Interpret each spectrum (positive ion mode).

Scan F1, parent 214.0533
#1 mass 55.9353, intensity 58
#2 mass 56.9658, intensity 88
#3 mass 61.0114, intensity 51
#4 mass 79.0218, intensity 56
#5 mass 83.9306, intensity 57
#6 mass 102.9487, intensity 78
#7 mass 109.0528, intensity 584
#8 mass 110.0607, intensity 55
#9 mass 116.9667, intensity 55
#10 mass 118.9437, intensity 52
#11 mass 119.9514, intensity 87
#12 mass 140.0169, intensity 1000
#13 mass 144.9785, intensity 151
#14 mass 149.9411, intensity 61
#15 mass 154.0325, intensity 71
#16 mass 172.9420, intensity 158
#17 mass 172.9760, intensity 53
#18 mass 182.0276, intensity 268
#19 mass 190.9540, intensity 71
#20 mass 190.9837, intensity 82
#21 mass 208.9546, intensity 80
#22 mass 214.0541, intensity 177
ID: Mass differences fit CH4O to 182.0276. Small ions: 110.0607 C6H8NO+. Ranked ion formulas (unconfirmed): C9H12NO3S+ (score 0.37, explains 44%). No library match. tR 60 s.

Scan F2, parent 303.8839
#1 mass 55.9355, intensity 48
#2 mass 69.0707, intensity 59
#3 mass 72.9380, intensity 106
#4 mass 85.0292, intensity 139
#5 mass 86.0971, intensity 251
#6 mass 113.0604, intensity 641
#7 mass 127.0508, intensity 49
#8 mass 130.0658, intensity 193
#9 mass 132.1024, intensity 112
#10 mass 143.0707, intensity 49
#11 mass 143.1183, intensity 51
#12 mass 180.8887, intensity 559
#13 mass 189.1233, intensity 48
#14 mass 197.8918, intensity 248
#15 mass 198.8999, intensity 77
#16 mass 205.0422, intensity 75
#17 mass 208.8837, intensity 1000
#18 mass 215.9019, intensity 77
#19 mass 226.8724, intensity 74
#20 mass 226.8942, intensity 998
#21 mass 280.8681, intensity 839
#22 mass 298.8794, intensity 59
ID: Reads as inorganic or metal-containing ion. Estimated probability 0.80. tR 64 s.

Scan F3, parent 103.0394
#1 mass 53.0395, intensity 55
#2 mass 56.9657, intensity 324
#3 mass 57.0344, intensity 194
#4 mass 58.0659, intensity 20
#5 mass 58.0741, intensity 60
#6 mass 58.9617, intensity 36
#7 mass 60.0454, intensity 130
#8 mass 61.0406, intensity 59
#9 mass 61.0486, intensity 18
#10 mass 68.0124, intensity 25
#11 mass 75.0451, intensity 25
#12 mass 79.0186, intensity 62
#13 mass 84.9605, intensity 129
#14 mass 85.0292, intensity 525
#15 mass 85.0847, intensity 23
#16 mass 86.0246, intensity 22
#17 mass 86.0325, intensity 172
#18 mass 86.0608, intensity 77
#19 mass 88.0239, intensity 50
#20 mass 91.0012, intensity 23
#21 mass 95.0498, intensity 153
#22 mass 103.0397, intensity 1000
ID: The ion is C4H7O3+. May be an in-source fragment. tR 51 s.

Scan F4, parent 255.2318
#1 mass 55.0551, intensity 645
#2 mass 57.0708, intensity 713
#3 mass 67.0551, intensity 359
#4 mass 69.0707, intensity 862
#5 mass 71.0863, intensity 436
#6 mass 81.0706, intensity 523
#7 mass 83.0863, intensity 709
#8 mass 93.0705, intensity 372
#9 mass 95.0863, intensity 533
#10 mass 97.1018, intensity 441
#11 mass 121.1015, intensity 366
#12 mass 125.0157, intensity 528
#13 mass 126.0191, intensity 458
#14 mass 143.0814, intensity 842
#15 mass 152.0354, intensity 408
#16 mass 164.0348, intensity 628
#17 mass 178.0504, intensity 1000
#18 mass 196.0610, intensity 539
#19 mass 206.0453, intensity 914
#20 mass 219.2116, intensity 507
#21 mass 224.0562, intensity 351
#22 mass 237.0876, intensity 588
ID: The ion is C16H31O2+. tR 87 s.

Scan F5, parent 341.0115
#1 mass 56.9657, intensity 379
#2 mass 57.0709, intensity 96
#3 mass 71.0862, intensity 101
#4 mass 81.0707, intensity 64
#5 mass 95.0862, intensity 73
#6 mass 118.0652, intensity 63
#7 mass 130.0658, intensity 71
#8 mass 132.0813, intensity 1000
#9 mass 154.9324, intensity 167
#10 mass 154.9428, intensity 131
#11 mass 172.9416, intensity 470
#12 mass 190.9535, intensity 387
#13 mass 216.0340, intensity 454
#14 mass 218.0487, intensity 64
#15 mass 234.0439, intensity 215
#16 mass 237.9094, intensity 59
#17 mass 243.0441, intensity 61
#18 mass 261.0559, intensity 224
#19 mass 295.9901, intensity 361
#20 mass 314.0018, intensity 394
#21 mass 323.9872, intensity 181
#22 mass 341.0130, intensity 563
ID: Mass differences fit NH3 to 323.9872, HCN to 314.0018, SO3 to 261.0559. Small ions: 132.0813 C9H10N+, 130.0658 C9H8N+, 118.0652 C8H8N+, 95.0862 C7H11+, 81.0707 C6H9+, 71.0862 C5H11+, 57.0709 C4H9+. Formula: undetermined. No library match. tR 80 s.

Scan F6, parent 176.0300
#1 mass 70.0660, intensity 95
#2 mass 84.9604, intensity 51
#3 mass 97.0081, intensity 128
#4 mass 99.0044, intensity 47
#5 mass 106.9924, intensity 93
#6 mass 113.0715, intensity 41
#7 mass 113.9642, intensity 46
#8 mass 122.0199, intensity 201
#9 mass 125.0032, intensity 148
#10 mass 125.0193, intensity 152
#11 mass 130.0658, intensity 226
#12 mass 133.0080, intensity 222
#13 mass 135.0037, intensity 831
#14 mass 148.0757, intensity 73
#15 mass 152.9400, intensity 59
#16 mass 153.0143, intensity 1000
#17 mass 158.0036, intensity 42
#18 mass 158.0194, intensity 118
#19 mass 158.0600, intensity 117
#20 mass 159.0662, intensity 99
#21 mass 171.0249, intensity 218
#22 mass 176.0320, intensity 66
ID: Reads as inorganic or metal-containing ion. A better scan would help confirm this. Estimated probability 0.78. tR 84 s.

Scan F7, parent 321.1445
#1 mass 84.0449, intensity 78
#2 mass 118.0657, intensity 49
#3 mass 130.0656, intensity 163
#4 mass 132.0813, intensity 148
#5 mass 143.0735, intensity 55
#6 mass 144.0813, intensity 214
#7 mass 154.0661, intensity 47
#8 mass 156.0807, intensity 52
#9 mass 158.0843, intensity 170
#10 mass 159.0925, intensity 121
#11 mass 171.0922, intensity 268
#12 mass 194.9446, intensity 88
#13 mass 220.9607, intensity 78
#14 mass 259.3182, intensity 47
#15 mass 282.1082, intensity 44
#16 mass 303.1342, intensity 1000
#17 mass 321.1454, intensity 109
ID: Mass differences fit C6H10O5 to 159.0925. Small ions: 171.0922 C11H11N2+, 159.0925 C10H11N2+, 144.0813 C10H10N+, 132.0813 C9H10N+, 130.0656 C9H8N+, 84.0449 C4H6NO+. Formula: undetermined. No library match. tR 73 s.

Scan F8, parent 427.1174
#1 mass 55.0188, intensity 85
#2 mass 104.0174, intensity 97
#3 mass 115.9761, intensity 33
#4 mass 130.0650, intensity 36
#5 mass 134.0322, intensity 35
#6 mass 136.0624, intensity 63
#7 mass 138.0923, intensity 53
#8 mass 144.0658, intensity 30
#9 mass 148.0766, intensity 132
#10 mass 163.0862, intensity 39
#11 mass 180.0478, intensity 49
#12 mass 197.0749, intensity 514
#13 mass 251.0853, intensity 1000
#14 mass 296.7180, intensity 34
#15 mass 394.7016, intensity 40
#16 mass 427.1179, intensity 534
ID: Small ions: 138.0923 C8H12NO+, 136.0624 C5H6N5+, 55.0188 C3H3O+. Formula: undetermined. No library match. tR 70 s.

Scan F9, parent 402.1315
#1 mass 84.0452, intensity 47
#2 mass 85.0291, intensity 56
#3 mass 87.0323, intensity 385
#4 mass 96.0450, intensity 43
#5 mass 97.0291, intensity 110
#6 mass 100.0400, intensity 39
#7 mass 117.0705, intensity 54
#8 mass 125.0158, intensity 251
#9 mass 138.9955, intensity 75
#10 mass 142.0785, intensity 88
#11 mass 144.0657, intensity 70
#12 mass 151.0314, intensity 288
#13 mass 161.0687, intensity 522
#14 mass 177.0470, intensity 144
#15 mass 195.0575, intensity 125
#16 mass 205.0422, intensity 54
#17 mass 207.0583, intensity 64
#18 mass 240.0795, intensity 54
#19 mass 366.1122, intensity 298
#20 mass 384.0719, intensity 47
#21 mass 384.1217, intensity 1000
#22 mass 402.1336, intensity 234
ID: Mass differences fit 2 H2O to 366.1122. Ranked ion formulas (unconfirmed): C17H25NO8P+ (score 0.79, explains 97%); C18H25ClNO7+ (score 0.21, explains 97%). The first would be C17H24NO8P as [M+H]+. If C17H25NO8P+: peaks explained: 384.1217 C17H23NO7P+, 366.1122 C17H21NO6P+, 240.0795 C11H15NO3P+, 144.0657 C6H10NO3+, 117.0705 C9H9+, 97.0291 C5H5O2+, 96.0450 C5H6NO+, 85.0291 C4H5O2+, 84.0452 C4H6NO+. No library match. tR 64 s.

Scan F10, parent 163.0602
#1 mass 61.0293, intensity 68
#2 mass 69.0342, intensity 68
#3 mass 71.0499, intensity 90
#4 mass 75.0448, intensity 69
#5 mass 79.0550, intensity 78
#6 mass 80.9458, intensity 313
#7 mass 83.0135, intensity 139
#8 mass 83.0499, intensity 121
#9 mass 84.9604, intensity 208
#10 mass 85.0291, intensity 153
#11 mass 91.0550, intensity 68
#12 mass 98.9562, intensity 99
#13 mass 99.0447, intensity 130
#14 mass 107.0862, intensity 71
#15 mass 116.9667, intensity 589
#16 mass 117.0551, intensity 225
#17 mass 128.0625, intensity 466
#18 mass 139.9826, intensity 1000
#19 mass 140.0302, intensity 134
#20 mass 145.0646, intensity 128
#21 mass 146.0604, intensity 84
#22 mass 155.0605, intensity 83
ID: Ion formula probably C6H11O5+. Some main peaks are unassigned, so the spectrum may be mixed. tR 59 s.

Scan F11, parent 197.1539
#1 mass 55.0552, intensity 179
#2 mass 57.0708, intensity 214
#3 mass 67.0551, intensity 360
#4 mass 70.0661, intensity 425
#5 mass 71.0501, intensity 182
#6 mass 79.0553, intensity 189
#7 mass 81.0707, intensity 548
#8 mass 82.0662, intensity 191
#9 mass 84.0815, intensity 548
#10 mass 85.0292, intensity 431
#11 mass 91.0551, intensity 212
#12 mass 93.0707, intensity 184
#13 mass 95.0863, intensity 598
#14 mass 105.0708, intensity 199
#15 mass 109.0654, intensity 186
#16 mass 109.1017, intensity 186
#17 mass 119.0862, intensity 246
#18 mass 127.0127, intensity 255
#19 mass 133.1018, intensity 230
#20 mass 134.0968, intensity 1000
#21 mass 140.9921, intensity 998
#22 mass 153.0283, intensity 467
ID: Small ions: 109.1017 C8H13+, 109.0654 C7H9O+, 95.0863 C7H11+, 93.0707 C7H9+, 85.0292 C4H5O2+, 81.0707 C6H9+, 79.0553 C6H7+, 71.0501 C4H7O+, 67.0551 C5H7+, 57.0708 C4H9+, 55.0552 C4H7+. Formula: undetermined. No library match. tR 92 s.

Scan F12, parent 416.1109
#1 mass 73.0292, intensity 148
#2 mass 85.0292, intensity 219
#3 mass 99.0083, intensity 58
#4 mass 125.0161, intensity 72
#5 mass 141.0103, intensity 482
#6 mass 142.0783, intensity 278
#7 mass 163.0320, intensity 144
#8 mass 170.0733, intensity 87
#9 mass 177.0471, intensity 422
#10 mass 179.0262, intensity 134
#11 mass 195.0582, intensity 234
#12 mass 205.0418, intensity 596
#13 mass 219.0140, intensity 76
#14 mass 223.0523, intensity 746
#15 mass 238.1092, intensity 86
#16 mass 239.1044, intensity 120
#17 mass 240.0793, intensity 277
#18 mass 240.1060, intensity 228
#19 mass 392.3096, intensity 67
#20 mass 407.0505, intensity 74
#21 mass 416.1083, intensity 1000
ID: Mass differences fit C6H8O6 to 240.0793. Ranked ion formulas (unconfirmed): C17H23NO9P+ (score 0.75, explains 85%). If C17H23NO9P+: peaks explained: 240.0793 C11H15NO3P+, 238.1092 C12H16NO4+, 223.0523 C11H12O3P+, 99.0083 C4H3O3+, 85.0292 C4H5O2+, 73.0292 C3H5O2+. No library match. tR 86 s.

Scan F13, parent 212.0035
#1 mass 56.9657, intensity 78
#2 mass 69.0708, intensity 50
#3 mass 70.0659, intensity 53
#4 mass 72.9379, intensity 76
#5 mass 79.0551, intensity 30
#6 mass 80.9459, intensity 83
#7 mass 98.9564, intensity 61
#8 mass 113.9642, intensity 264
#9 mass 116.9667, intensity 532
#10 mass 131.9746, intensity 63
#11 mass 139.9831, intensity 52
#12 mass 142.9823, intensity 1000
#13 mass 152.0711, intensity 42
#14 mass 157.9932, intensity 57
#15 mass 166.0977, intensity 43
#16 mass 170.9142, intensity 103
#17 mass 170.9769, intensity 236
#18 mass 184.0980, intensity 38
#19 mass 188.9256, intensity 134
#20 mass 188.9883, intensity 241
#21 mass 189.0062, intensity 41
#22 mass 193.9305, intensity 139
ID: Reads as inorganic or metal-containing ion. A better scan would help confirm this. Estimated probability 0.78. tR 53 s.

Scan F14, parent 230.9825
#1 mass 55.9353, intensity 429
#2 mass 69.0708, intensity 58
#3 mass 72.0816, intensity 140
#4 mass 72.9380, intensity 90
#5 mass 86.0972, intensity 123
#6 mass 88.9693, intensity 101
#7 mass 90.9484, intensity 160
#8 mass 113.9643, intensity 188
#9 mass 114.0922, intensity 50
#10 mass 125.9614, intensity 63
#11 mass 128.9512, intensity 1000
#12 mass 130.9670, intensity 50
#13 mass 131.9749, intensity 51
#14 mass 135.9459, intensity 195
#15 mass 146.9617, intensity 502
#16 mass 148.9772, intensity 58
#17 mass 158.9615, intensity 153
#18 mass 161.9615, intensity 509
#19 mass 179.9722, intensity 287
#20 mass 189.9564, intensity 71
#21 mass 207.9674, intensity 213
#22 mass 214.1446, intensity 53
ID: Reads as inorganic or metal-containing ion. Estimated probability 0.80. tR 75 s.

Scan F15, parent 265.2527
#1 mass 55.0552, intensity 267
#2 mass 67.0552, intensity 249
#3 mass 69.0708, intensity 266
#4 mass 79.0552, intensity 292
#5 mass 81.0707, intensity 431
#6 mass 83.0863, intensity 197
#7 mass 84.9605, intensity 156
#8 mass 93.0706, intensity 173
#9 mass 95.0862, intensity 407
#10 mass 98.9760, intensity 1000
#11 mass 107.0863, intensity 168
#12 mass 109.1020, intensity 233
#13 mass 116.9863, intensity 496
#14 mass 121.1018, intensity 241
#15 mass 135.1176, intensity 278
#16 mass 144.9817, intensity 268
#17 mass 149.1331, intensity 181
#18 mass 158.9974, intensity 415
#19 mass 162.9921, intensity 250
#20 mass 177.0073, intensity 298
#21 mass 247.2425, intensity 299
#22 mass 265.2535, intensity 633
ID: The ion is C18H33O+. Estimated probability 0.96. tR 81 s.
Annotated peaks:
- 55.0552 C4H7+
- 67.0552 C5H7+
- 69.0708 C5H9+
- 79.0552 C6H7+
- 81.0707 C6H9+
- 83.0863 C6H11+
- 93.0706 C7H9+
- 95.0862 C7H11+
- 107.0863 C8H11+
- 109.1020 C8H13+
- 121.1018 C9H13+
- 135.1176 C10H15+
- 149.1331 C11H17+
- 247.2425 C18H31+ (loss of H2O)
- 265.2535 C18H33O+ (precursor)

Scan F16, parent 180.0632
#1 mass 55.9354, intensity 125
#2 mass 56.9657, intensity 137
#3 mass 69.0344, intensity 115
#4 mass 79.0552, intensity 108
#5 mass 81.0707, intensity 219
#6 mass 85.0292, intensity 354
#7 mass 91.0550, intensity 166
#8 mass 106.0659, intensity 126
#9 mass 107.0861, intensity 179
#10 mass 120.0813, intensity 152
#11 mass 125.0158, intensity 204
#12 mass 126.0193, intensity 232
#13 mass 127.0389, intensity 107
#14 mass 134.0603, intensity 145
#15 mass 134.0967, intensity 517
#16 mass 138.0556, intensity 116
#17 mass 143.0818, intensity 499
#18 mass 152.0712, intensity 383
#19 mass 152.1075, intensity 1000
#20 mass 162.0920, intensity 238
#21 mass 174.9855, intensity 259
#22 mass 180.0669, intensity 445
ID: Small ions: 138.0556 C7H8NO2+, 85.0292 C4H5O2+, 81.0707 C6H9+, 79.0552 C6H7+, 69.0344 C4H5O+. Formula: undetermined. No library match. tR 69 s.

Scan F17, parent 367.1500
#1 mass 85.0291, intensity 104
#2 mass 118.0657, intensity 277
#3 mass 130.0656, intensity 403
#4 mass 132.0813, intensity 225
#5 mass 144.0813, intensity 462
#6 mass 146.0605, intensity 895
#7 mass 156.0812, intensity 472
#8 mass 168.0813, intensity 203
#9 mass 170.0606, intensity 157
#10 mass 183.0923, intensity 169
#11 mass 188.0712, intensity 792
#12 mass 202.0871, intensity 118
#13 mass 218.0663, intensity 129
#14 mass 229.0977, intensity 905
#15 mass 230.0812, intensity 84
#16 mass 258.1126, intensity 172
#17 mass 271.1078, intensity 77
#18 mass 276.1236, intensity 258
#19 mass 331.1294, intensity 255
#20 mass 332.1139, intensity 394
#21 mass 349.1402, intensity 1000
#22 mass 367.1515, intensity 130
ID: [M+H]+ of C17H22N2O7; best candidate, uncertain: 1-beta-D-Glucopyranosyl-L-tryptophan, NC(Cc1cn(C2OC(CO)C(O)C(O)C2O)c2ccccc12)C(=O)O. Likely class: Nucleoside and nucleotide analogues. Estimated probability 0.70. tR 62 s.
Chance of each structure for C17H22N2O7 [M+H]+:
- 1-beta-D-Glucopyranosyl-L-tryptophan, NC(Cc1cn(C2OC(CO)C(O)C(O)C2O)c2ccccc12)C(=O)O 70%
- Tryptophan 2-C-mannoside, NC(Cc1c(C2OC(CO)C(O)C(O)C2O)[nH]c2ccccc12)C(=O)O 9%
- none of these 21%
Annotated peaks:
- 85.0291 C4H5O2+
- 118.0657 C8H8N+
- 130.0656 C9H8N+
- 132.0813 C9H10N+
- 144.0813 C10H10N+
- 146.0605 C9H8NO+
- 156.0812 C11H10N+
- 168.0813 C12H10N+
- 170.0606 C11H8NO+
- 183.0923 C12H11N2+
- 188.0712 C11H10NO2+
- 202.0871 C12H12NO2+
- 218.0663 C8H12NO6+
- 229.0977 C13H13N2O2+
- 276.1236 C15H18NO4+ (loss of C2H5NO3)
- 331.1294 C17H19N2O5+ (loss of 2 H2O)
- 332.1139 C17H18NO6+ (loss of H2O + NH3)
- 349.1402 C17H21N2O6+ (loss of H2O)
- 367.1515 C17H23N2O7+ (precursor)

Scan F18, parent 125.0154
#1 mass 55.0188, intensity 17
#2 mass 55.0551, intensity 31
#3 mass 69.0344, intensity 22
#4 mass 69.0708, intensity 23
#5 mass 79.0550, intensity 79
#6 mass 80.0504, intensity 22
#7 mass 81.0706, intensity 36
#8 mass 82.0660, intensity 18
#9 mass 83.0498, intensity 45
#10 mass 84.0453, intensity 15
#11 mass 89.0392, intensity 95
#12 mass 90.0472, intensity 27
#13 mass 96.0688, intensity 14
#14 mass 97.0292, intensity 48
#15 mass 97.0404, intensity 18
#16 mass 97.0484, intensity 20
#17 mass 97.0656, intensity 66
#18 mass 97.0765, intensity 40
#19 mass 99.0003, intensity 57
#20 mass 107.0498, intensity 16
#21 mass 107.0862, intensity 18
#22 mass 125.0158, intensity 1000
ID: The ion is C7H6Cl+. May be an in-source fragment. tR 55 s.

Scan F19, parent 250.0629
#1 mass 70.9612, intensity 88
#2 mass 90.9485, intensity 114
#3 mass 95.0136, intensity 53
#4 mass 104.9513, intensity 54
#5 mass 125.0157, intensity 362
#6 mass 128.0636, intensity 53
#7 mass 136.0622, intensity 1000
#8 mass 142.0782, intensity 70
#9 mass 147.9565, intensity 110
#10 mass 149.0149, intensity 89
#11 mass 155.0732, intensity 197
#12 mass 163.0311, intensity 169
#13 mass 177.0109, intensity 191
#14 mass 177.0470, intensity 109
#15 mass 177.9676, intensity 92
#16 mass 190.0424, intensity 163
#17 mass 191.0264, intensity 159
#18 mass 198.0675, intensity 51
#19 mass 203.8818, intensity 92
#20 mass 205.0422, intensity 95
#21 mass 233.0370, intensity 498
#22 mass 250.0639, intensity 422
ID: Ion formula probably C13H13ClNO2+. Estimated probability 0.52. tR 65 s.
Annotated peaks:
- 95.0136 C5H3O2+
- 125.0157 C7H6Cl+
- 155.0732 C11H9N+•
- 163.0311 C10H8Cl+ (loss of C3H5NO2)
- 177.0109 C10H6ClO+ (loss of C3H7NO)
- 177.0470 C11H10Cl+ (loss of C2H3NO2)
- 190.0424 C11H9ClN+ (loss of C2H4O2)
- 191.0264 C11H8ClO+ (loss of C2H5NO)
- 205.0422 C12H10ClO+ (loss of CH3NO)
- 233.0370 C13H10ClO2+ (loss of NH3)
- 250.0639 C13H13ClNO2+ (precursor)

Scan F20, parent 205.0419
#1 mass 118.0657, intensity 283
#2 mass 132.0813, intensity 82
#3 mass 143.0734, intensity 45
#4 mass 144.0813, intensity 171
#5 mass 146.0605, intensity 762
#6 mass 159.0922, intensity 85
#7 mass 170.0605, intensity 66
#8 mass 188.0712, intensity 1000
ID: Ion formula probably C12H10ClO+. A better scan would help confirm this. Some main peaks are unassigned, so the spectrum may be mixed. tR 54 s.

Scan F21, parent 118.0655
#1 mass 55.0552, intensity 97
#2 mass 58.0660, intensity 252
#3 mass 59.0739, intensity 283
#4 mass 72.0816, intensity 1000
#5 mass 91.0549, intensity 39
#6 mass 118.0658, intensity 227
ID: Ion formula probably C8H8N+. tR 79 s.

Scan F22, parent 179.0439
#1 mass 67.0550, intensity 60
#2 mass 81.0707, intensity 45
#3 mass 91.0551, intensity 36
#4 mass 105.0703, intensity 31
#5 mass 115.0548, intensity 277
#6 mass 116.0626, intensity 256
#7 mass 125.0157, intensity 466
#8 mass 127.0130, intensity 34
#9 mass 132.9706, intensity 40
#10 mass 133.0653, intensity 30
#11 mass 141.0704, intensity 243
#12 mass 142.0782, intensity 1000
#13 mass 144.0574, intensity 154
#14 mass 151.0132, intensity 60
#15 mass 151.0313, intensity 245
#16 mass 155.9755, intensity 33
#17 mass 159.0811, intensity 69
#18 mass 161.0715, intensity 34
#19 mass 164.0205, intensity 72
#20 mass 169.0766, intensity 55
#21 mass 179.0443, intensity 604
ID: Formula: undetermined. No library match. tR 53 s.

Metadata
Sample origin: Mus musculus
Acquired on: Q Exactive Plus
Treatment: uninfected control
Latitude and longitude as deposited: 35.19 N, 97.44 W
Method: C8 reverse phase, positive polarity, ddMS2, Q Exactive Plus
Material: plasma
Health: healthy
Extract: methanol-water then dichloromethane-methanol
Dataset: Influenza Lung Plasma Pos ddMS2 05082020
